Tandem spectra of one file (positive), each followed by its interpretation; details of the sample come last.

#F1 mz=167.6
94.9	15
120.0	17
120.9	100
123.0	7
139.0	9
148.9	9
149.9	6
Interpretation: Likely inorganic or metal-containing ion. Confidence 0.65. It comes off at 7.5 min.

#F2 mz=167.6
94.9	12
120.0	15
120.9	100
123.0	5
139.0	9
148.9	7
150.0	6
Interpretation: Likely inorganic or metal-containing ion. Confidence 0.65. It comes off at 6.4 min.

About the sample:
Source: Ralstonia solanacearum
MS platform: LTQ FT
Preparation in this study: Cultures grown alone or side-by-side on agar medium; extracted with butanol or ACN:H2O (one with DMF:H2O:TFA); LTQ FT mass spectrometry.
Treatment: monoculture (grown alone)
Strain: K60-1
Extract: butanol
Data set: Peanut Pathogen Interactions
Repository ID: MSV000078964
